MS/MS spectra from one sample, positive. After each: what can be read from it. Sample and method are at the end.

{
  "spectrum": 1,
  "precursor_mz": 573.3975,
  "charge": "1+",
  "ms2": [[81.069, 1, "C6H9+"], [83.085, 1, "C6H11+"], [95.085, 1, "C7H11+"], [97.101, 1, "C7H13+"], [109.101, 1, "C8H13+"], [121.101, 1, "C9H13+"], [123.116, 1, "C9H15+"], [135.116, 1, "C10H15+"], [265.251, 1, "C18H33O+"], [573.394, 100, "precursor"]]
}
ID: Likely formula C29H58O9 ([M+Na]+, ion C29H58NaO9+). This ion alone may not settle the call. Estimated probability 0.90. Elutes at 10.9 min.

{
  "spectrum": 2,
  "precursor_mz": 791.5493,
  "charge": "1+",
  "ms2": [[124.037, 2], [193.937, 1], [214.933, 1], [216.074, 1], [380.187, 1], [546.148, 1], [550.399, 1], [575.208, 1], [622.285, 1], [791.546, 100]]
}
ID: Ion formula C40H80NaO13+; adduct and structure open. This ion alone may not settle the call. Elutes at 11.2 min.

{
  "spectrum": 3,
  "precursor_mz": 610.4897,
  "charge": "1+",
  "ms2": [[89.060, 4], [133.086, 5], [283.262, 10, "C18H35O2+"], [311.293, 100, "C20H39O2+"], [386.326, 5], [477.279, 7], [478.281, 13]]
}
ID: Likely formula C32H64O9 ([M+NH4]+, ion C32H68NO9+). Estimated probability 0.84. Elutes at 11.2 min.
Chance of each structure for C32H64O9 [M+NH4]+: CCCCCCCCCCCCCCCCCC(=O)OCCOCCOCCOCCOCCOCCOCCO 46%; something else 54%

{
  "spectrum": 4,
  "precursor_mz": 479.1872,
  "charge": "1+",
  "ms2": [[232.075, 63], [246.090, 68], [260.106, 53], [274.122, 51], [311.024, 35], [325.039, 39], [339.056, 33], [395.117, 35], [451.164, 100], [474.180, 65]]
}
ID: Not annotated. Elutes at 11.4 min.

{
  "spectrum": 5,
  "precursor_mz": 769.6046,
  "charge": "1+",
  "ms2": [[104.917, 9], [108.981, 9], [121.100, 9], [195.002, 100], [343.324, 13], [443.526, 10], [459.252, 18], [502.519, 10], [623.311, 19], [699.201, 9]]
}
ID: By mass alone: 121.100 C9H13+. Elutes at 11.5 min.

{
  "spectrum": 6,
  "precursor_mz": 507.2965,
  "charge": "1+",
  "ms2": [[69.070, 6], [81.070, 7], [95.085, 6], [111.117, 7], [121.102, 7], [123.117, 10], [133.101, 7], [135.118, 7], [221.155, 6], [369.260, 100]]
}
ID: By mass alone: 95.085 C7H11+, 69.070 C5H9+. Elutes at 12.1 min.

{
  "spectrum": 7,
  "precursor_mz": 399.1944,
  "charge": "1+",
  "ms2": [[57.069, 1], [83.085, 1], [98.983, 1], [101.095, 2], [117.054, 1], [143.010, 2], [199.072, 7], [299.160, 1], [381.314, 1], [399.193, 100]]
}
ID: By mass alone: 117.054 C5H9O3+, 101.095 C6H13O+, 83.085 C6H11+, 57.069 C4H9+. Elutes at 12.6 min.

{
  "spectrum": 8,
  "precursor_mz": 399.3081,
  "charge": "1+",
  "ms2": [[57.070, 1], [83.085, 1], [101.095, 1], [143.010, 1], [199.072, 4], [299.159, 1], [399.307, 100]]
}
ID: By mass alone: 101.095 C6H13O+, 83.085 C6H11+, 57.070 C4H9+. Candidate ion formulas, none certain: C21H44NaO5+ (87% of fragment height). Elutes at 12.8 min.

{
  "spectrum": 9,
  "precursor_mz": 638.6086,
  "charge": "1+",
  "ms2": [[283.262, 100, "C18H35O2+"], [284.266, 14], [311.293, 99, "C20H39O2+"], [312.296, 16], [638.600, 5, "precursor"]]
}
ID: Ion formula probably C40H80NO4+. Estimated probability 0.85. Elutes at 13.3 min.

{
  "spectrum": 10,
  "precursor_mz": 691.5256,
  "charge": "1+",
  "ms2": [[168.154, 2], [237.221, 2], [325.307, 2], [357.149, 2], [435.188, 2], [449.296, 52, "C23H42N2NaO5+"], [449.353, 2], [550.488, 16], [655.488, 2], [691.522, 100, "precursor"]]
}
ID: Likely formula C38H72N2O7 ([M+Na]+, ion C38H72N2NaO7+). A better scan would help confirm this. Estimated probability 0.82. Elutes at 13.3 min.
Chance of each structure for C38H72N2O7 [M+Na]+: CC(C)CCCCCCCCCCCC(=O)OC(CCCCCCCCCCCC(C)C)CC(=O)NCCC(=O)NC(CO)C(=O)O 8%; COC(=O)C(CO)NC(=O)CNC(=O)CC(CCCCCCCCCCCC(C)C)OC(=O)CCCCCCCCCCCC(C)C (in silico) 8%; CC(C)CCCCCCCCCCCC(=O)OC(CCCCCCCCCCCC(C)C)CC(=O)NCC(=O)NC(C(=O)O)C(C)O 3%; something else 81%

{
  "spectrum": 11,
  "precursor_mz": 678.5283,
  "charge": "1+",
  "ms2": [[374.266, 3], [392.276, 82, "C21H39NNaO4+"], [393.279, 20], [660.514, 3], [678.526, 100, "precursor"]]
}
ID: Likely formula C38H73NO7 ([M+Na]+, ion C38H73NNaO7+). Estimated probability 0.77. Elutes at 13.5 min.

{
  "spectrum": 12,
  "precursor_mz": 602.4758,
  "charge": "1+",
  "ms2": [[133.084, 1], [239.146, 1], [311.292, 2], [348.250, 3, "C19H35NNaO3+"], [362.265, 30, "C20H37NNaO3+"], [363.269, 2], [602.473, 100, "precursor"]]
}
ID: Ion formula probably C35H65NNaO5+. Estimated probability 0.60. Elutes at 13.5 min.
Chance of each structure for C35H65NO5 [M+Na]+: COC(=O)CNC(=O)CC(CCCCCCCCCCCC(C)C)OC(=O)CCC=CCCCCCCCC(C)C 12%; something else 88%

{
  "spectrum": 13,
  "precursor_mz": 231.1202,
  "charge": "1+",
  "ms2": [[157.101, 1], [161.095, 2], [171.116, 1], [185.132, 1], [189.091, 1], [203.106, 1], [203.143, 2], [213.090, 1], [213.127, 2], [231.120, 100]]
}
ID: Ion formula C9H20NaO5+; adduct and structure open. This ion alone may not settle the call. Elutes at 14.2 min.

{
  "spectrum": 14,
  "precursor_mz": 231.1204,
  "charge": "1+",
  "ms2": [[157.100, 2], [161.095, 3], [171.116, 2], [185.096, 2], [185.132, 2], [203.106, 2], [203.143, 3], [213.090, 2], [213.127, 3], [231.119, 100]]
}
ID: Ion formula C9H20NaO5+; adduct and structure open. This ion alone may not settle the call. Elutes at 14.7 min.

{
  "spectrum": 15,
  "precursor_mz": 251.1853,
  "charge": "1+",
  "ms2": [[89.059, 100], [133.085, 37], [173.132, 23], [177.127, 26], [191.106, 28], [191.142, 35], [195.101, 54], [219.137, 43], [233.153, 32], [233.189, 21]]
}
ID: Tentatively Tetraethyleneglycol monobutyl ether, CCCCOCCOCCOCCOCCO or a related isomer (C12H26O5, [M+H]+). Elutes at 14.8 min.

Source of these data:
Source given for the study: environmental samples
MS platform: LTQ Orbitrap Elite
This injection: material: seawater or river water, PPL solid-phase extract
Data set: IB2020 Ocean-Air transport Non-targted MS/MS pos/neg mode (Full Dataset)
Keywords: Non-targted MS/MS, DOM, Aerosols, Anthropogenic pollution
